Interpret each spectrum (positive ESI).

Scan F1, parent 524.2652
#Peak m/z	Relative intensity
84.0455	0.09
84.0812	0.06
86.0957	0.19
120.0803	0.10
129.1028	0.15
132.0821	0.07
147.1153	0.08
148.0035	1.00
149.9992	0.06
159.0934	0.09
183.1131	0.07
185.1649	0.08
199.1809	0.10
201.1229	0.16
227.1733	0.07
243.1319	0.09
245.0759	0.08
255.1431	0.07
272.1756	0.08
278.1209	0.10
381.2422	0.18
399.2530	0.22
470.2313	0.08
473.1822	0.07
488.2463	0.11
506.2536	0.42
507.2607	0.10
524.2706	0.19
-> Ion C25H43NNaO7S+, likely [M+Na]+ of C25H43NO7S; structure open. Likely class: Steroids and steroid derivatives. (p = 0.77). RT 3.7 min.
Annotated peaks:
  84.0812 C5H10N+
  86.0957 C5H12N+
  120.0803 C8H10N+
  255.1431 C10H23O7+
  381.2422 C20H38NaO3S+ (loss of C5H5NO4)
  399.2530 C20H40NaO4S+ (loss of C5H3NO3)
  506.2536 C25H41NNaO6S+ (loss of H2O)
  507.2607 C25H42NNaO6S+•

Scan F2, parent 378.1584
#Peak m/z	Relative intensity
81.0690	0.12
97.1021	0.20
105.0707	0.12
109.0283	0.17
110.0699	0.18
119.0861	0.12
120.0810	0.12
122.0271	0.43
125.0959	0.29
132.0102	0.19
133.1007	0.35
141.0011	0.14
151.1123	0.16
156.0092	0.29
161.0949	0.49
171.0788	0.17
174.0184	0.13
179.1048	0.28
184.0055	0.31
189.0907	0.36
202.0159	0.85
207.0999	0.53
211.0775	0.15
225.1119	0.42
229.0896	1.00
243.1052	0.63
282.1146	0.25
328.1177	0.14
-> Ion C16H28NO7S+, likely [M+H]+ of C16H27NO7S; structure open. Likely class: Carboxylic acids and derivatives. (p = 0.90). RT 3.7 min.
Annotated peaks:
  81.0690 C6H9+
  109.0283 C6H5O2+
  119.0861 C9H11+
  120.0810 C8H10N+
  122.0271 C3H8NO2S+
  125.0959 C8H13O+
  132.0102 C4H6NO2S+
  133.1007 C10H13+
  151.1123 C10H15O+
  161.0949 C11H13O+
  184.0055 C7H6NO3S+ (loss of C9H22O4)
  189.0907 C12H13O2+ (loss of C4H15NO5S)
  202.0159 C7H8NO4S+ (loss of C9H20O3)
  211.0775 C11H15O2S+ (loss of C5H13NO5)
  225.1119 C12H17O4+ (loss of C4H11NO3S)
  229.0896 C11H17O3S+ (loss of C5H11NO4)
  243.1052 C12H19O3S+ (loss of C4H9NO4)
  282.1146 C14H20NO3S+ (loss of C2H8O4)

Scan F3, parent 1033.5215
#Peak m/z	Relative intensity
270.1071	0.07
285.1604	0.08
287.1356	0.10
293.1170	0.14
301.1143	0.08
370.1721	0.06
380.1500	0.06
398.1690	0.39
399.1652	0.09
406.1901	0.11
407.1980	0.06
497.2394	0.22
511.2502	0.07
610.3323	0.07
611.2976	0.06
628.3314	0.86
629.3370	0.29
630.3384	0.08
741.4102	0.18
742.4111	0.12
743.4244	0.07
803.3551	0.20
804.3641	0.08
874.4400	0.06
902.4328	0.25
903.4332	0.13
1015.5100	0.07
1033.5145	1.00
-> Ion formula probably C47H73N10O16+. (p = 0.67). RT 3.7 min.
Annotated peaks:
  270.1071 C11H16N3O5+
  287.1356 C12H15N8O+
  293.1170 C19H17O3+
  804.3641 C38H54N5O14+
  1015.5100 C47H71N10O15+ (loss of H2O)
  1033.5145 C47H73N10O16+ (precursor)

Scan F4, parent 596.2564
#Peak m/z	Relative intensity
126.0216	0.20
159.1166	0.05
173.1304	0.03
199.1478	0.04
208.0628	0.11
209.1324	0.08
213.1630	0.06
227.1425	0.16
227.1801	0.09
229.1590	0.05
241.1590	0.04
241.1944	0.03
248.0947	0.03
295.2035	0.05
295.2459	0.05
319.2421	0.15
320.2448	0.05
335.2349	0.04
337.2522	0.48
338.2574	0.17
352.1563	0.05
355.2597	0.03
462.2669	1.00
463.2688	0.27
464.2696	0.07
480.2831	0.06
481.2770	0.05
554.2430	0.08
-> [M+H]+ of C26H45NO10S2; a weak lead is 3-Sulfocholyltaurine, CC(CCC(=O)NCCS(=O)(=O)O)C1CCC2C3C(O)CC4CC(OS(=O)(=O)O)CCC4(C)C3CC(O)C12C or something close to it. Likely class: Steroids and steroid derivatives. (p = 0.52). RT 4.0 min.
Chance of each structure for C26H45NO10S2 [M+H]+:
  3-Sulfocholyltaurine, CC(CCC(=O)NCCS(=O)(=O)O)C1CCC2C3C(O)CC4CC(OS(=O)(=O)O)CCC4(C)C3CC(O)C12C, p=0.40
  CC(CCC(=O)NCCS(=O)(=O)O)C1CCC2C3C(OS(=O)(=O)O)CC4CC(O)CCC4(C)C3CC(O)C12C, p=0.13
  CC(CCC(=O)NCCS(=O)(=O)O)C1CCC2C3C(OS(=O)(=O)O)C(O)C4CC(O)CCC4(C)C3CCC12C, p=0.06
  none of these, p=0.41
Annotated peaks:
  126.0216 C2H8NO3S+
  159.1166 C12H15+
  199.1478 C15H19+
  208.0628 C7H14NO4S+
  209.1324 C16H17+
  213.1630 C16H21+
  227.1425 C16H19O+
  229.1590 C16H21O+
  295.2459 C19H35S+
  319.2421 C24H31+
  335.2349 C24H31O+
  337.2522 C24H33O+
  352.1563 C18H26NO4S+
  462.2669 C22H40NO9+ (loss of C4H6OS2)
  481.2770 C26H41O8+ (loss of H5NO2S2)
  554.2430 C24H44NO9S2+ (loss of C2H2O)

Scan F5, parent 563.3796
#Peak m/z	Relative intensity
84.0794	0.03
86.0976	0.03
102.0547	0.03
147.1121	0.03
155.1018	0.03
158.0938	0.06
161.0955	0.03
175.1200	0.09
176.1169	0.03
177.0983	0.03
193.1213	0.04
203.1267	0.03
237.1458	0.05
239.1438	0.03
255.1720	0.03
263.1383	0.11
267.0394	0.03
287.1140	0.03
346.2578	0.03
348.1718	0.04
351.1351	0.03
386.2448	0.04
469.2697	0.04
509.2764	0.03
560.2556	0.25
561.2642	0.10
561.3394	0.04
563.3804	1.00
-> The ion is C30H51N4O6+. Likely class: Steroids and steroid derivatives. This scan alone may not settle the call. (p = 0.95). RT 4.1 min.
Annotated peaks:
  102.0547 C4H8NO2+
  147.1121 C6H15N2O2+
  161.0955 C11H13O+
  176.1169 C10H14N3+
  177.0983 C5H13N4O3+
  193.1213 C12H17O2+
  203.1267 C10H19O4+
  237.1458 C12H19N3O2+•
  255.1720 C16H21N3+•
  263.1383 C14H19N2O3+
  287.1140 C14H15N4O3+
  346.2578 C18H36NO5+
  386.2448 C24H34O4+•
  563.3804 C30H51N4O6+ (precursor)

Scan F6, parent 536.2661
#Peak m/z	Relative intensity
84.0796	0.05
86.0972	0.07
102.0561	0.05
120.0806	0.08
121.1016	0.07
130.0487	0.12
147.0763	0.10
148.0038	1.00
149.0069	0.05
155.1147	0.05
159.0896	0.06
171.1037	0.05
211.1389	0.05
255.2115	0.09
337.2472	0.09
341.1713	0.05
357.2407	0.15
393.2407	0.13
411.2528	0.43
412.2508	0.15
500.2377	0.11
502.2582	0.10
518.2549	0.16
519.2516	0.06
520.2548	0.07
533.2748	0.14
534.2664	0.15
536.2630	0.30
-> Ion C26H43NNaO7S+, likely [M+Na]+ of C26H43NO7S; structure open. Likely class: Steroids and steroid derivatives. (p = 0.88). RT 4.1 min.
Annotated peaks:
  84.0796 C5H10N+
  120.0806 C8H10N+
  121.1016 C9H13+
  130.0487 C5H8NO3+
  148.0038 C2H7NNaO3S+
  341.1713 C19H26NaO4+ (loss of C7H17NO3S)
  411.2528 C21H40NaO4S+ (loss of C5H3NO3)
  412.2508 C22H38NO4S+ (loss of C4H5NaO3)
  518.2549 C26H41NNaO6S+ (loss of H2O)
  536.2630 C26H43NNaO7S+ (precursor)

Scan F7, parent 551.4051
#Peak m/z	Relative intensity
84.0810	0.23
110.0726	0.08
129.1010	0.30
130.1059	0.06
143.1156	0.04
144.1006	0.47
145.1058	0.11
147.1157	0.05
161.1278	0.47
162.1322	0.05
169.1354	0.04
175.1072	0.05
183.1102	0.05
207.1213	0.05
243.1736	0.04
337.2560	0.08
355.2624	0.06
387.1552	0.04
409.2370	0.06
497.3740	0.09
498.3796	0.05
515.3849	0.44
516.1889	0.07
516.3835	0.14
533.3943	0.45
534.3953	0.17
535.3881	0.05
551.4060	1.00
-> Ion C31H55N2O6+, likely [M+H]+ of C31H54N2O6; structure open. Likely class: Steroids and steroid derivatives. (p = 0.88). RT 4.2 min.
Annotated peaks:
  84.0810 C5H10N+
  129.1010 C6H13N2O+
  144.1006 C7H14NO2+
  147.1157 C11H15+
  161.1278 C7H17N2O2+
  175.1072 C7H15N2O3+
  207.1213 C9H19O5+
  243.1736 C17H23O+
  497.3740 C31H49N2O3+ (loss of 3 H2O)
  515.3849 C31H51N2O4+ (loss of 2 H2O)
  533.3943 C31H53N2O5+ (loss of H2O)
  551.4060 C31H55N2O6+ (precursor)

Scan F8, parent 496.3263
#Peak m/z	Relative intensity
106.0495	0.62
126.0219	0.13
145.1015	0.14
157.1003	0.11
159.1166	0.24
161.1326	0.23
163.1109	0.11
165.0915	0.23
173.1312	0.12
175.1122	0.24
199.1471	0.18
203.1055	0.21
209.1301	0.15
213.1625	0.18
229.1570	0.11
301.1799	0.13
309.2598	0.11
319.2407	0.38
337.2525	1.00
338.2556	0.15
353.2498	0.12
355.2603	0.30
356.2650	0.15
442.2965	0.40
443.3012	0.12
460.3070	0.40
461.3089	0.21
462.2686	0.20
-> Low-mass fragments fit 161.1326 C12H17+, 159.1166 C12H15+, 157.1003 C12H13+, 106.0495 C3H8NO3+. RT 4.3 min.

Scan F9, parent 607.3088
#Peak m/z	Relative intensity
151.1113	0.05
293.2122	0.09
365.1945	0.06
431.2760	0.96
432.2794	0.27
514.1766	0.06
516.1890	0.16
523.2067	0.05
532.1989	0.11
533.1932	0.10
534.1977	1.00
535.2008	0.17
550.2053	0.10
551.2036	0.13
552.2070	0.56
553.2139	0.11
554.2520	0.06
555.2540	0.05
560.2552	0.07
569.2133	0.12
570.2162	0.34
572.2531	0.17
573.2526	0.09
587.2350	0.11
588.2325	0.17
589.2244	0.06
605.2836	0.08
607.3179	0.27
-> The ion is C30H48NaO11+. This scan alone may not settle the call. Much of the strong signal is not assigned to this ion. RT 4.4 min.

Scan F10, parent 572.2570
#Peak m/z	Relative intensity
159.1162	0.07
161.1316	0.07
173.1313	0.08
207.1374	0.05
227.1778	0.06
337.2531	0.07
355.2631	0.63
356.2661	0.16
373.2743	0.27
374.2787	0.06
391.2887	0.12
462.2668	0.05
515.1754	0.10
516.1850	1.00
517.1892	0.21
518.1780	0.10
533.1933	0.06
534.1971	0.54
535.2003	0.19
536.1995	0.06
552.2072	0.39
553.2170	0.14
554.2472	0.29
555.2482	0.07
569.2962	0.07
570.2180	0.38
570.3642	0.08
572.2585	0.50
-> Low-mass fragments fit 173.1313 C13H17+, 161.1316 C12H17+, 159.1162 C12H15+. RT 4.4 min.

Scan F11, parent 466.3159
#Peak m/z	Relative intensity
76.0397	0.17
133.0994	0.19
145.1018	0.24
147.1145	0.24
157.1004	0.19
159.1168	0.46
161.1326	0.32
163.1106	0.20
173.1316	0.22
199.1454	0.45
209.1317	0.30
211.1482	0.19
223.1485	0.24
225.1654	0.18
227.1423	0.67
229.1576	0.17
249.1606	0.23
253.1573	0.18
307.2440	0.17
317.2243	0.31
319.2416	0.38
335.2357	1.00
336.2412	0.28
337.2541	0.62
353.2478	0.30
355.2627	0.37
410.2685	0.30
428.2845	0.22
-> [M+H]+ of C26H43NO6; a weak lead is glycocholic acid, CC(CCC(=O)NCC(=O)O)C1CCC2C3C(O)CC4CC(O)CCC4(C)C3CC(O)C12C or something close to it. Likely class: Steroids and steroid derivatives. (p = 0.67). RT 4.5 min.
Chance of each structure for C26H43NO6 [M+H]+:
  glycohyocholic acid, CC(CCC(=O)NCC(=O)O)C1CCC2C3C(O)C(O)C4CC(O)CCC4(C)C3CCC12C, p=0.18
  glycocholic acid, CC(CCC(=O)NCC(=O)O)C1CCC2C3C(O)CC4CC(O)CCC4(C)C3CC(O)C12C, p=0.05
  CC(CCC(=O)O)C1CCC2C3C(O)CC4CC(O)CC(C(=O)CN)C4(C)C3CC(O)C12C, p=0.04
  none of these, p=0.73
Annotated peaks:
  76.0397 C2H6NO2+
  145.1018 C11H13+
  157.1004 C12H13+
  159.1168 C12H15+
  161.1326 C12H17+
  163.1106 C11H15O+
  173.1316 C13H17+
  209.1317 C16H17+
  211.1482 C16H19+
  227.1423 C16H19O+
  229.1576 C16H21O+
  253.1573 C18H21O+
  317.2243 C24H29+ (loss of C2H15NO6)
  319.2416 C24H31+ (loss of C2H13NO6)
  335.2357 C24H31O+ (loss of C2H13NO5)
  353.2478 C24H33O2+ (loss of C2H11NO4)
  355.2627 C24H35O2+ (loss of C2H9NO4)

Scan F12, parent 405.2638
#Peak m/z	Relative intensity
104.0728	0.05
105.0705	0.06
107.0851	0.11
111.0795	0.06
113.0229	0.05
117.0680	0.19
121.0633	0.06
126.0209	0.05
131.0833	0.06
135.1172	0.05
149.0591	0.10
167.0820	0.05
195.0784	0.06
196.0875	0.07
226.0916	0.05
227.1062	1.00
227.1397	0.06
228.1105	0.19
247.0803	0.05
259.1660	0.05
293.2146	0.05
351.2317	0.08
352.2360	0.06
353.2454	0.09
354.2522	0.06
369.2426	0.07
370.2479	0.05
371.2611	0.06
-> The ion is C24H37O5+. This scan alone may not settle the call. Much of the strong signal is not assigned to this ion. RT 4.7 min.

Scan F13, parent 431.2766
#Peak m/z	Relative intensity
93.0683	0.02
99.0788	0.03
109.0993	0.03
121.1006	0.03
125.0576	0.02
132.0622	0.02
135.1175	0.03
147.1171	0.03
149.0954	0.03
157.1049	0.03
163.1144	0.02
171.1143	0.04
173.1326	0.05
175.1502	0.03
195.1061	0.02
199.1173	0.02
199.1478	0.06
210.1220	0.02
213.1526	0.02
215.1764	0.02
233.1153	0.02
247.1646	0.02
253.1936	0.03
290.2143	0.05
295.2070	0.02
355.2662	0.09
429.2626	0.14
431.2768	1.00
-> Ion formula probably C24H40NaO5+. RT 4.8 min.

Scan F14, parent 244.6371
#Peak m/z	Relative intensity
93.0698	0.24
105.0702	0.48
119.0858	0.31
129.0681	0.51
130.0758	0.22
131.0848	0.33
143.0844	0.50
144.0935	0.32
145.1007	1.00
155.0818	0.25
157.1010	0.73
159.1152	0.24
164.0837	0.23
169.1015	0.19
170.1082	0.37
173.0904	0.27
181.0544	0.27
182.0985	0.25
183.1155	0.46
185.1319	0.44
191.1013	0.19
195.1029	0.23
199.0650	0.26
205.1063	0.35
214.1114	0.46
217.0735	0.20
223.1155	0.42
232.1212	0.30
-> No confident match or formula. RT 4.9 min.

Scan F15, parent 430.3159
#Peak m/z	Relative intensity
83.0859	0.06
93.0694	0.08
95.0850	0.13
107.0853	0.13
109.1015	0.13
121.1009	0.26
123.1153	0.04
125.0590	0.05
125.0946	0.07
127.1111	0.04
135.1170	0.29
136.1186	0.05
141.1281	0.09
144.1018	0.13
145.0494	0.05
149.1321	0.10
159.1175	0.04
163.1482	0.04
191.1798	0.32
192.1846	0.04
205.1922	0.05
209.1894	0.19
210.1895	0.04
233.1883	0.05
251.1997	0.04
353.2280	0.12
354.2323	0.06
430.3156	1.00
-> Ion C23H44NO6+, likely [M+H]+ of C23H43NO6; structure open. Likely class: Fatty Acyls. (p = 0.70). RT 5.1 min.
Annotated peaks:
  83.0859 C6H11+
  93.0694 C7H9+
  95.0850 C7H11+
  107.0853 C8H11+
  109.1015 C8H13+
  121.1009 C9H13+
  125.0590 C7H9O2+
  127.1111 C8H15O+
  135.1170 C10H15+
  144.1018 C7H14NO2+
  145.0494 C6H9O4+
  149.1321 C11H17+
  163.1482 C12H19+
  191.1798 C14H23+
  209.1894 C14H25O+
  251.1997 C16H27O2+ (loss of C7H17NO4)
  430.3156 C23H44NO6+ (precursor)

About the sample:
Sample origin: Mus musculus
Acquired on: maXis
Study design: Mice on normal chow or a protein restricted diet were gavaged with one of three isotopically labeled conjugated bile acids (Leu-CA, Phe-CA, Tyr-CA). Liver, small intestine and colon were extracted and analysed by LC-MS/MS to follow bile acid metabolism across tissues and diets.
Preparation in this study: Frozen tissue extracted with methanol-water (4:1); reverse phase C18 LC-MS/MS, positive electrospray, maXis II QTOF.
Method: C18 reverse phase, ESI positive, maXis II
Treatment: gavage of labeled Tyr-CA
Sex: male
Latitude and longitude as deposited: 32.88 N, 117.23 W
Material: small intestine
Medium: normal chow
Extract: methanol-water (4:1)
Study: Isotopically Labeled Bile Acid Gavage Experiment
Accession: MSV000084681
